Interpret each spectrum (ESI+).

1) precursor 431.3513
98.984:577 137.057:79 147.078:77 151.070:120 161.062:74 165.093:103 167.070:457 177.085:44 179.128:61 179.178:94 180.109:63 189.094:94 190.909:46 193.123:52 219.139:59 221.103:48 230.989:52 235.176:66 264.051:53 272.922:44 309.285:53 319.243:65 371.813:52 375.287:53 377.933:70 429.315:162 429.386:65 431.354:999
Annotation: Best ion formula, uncertain: C28H47O3+. RT = 9.2 min

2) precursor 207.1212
83.060:112[C4H7N2+] 124.086:79[C6H10N3+ (C4H5NO lost)] 125.065:53 125.086:39 133.076:37[C8H9N2+ (C2H6N2O lost)] 148.086:163[C8H10N3+ (C2H5NO lost)] 149.060:47 149.091:45 150.072:92 162.126:43 165.112:881[C8H13N4+ (C2H2O lost)] 166.098:116[C8H12N3O+ (C2H3N lost)] 189.078:55 207.124:999[C10H15N4O+ precursor]
Annotation: C10H15N4O+; most likely C10H14N4O as [M+H]+. No structure assigned. RT = 9.2 min

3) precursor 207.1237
83.059:99[C4H7N2+] 124.087:314[C6H10N3+ (C4H5NO lost)] 147.063:56 148.088:276 149.069:71 150.063:320 164.077:112 165.081:61 165.113:624[C8H13N4+ (C2H2O lost)] 166.098:157[C8H12N3O+ (C2H3N lost)] 178.095:71 189.079:61 189.104:66 190.113:61 207.123:999[C10H15N4O+ precursor]
Annotation: C10H15N4O+; most likely C10H14N4O as [M+H]+. No structure assigned. This scan alone may not settle the call. RT = 9.3 min

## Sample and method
Species: Homo sapiens
Mass spectrometer: maXis impact HD
Sample: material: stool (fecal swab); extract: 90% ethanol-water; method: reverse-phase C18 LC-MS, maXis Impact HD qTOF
Project: American Gut Phase 1 - Metabolomics
Keywords: human, stool, fecal, metabolome
